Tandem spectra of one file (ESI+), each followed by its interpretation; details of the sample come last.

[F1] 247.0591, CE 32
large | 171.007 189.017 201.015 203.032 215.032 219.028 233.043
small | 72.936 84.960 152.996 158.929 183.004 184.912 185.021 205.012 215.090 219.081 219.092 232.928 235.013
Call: Precursor loses C2H4 to 219.028, CH4O to 215.032. Ranked ion formulas (unconfirmed): C7H12N4O4P+ 0.11. The spectrum may be mixed. RT 14.1 min.

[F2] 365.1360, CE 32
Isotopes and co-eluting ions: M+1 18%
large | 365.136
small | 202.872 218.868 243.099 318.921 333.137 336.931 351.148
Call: The ion is C20H22NaO5+. Another ion of the same compound would help confirm this. RT 14.1 min.

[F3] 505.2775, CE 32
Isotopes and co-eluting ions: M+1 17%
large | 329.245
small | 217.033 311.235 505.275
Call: Precursor loses C6H8O6 to 329.245. Fragment formulas: 329.245 C20H34NaO2+, 311.235 C20H32NaO+, 217.033 C6H10NaO7+. C26H42NaO8+; most likely C26H42O8 as [M+Na]+. No structure assigned. RT 14.2 min.

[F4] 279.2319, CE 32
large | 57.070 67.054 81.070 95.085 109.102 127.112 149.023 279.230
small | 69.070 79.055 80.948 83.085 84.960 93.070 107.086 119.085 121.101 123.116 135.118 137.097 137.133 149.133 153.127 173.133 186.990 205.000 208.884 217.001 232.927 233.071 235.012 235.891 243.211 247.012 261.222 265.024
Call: The ion is C18H31O2+. Class: Fatty Acyls. The spectrum may be mixed. RT 14.2 min.

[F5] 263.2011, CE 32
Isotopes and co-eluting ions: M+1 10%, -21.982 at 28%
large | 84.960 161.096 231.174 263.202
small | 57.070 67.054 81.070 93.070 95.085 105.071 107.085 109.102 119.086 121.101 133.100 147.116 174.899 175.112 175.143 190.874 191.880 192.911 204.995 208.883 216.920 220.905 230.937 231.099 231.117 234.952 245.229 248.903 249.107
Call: Precursor loses CH4O to 231.174. Fragment formulas: 231.174 C16H23O+, 175.112 C12H15O+, 161.096 C11H13O+, 133.100 C10H13+, 95.085 C7H11+, 93.070 C7H9+. Best ion formula, uncertain: C17H27O2+. RT 14.2 min.

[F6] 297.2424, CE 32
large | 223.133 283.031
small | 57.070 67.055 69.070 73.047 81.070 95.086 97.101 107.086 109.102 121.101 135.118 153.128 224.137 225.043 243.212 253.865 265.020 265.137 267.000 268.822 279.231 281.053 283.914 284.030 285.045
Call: Fragment formulas: 109.102 C8H13+, 95.086 C7H11+. Best ion formula, uncertain: C18H33O3+. Some main peaks are unassigned, so the spectrum may be mixed. The spectrum may be mixed. RT 14.2 min.

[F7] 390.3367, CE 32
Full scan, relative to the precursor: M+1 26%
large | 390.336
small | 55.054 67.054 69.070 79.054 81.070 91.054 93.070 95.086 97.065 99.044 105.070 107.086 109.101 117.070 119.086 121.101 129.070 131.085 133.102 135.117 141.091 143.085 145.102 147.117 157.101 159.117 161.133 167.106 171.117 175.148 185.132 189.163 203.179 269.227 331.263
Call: Precursor loses C3H9N to 331.263. Probably FA 20:4 ester of choline, C25H44NO2, as [M]+. RT 14.2 min.

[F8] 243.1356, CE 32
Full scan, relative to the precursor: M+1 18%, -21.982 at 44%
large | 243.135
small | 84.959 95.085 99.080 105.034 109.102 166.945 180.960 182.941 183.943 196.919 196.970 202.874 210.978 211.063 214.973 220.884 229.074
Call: The ion is C14H20NaO2+. Another ion of the same compound would help confirm this. RT 14.2 min.

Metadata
Organism or sample type: Homo sapiens
Acquired on: Thermo Q Exactive HF-X Orbitrap
Study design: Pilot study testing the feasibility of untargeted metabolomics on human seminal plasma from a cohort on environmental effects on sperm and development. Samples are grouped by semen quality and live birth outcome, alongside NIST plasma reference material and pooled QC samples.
Run type: standard
Material: NIST SRM 1950 blood plasma
Sample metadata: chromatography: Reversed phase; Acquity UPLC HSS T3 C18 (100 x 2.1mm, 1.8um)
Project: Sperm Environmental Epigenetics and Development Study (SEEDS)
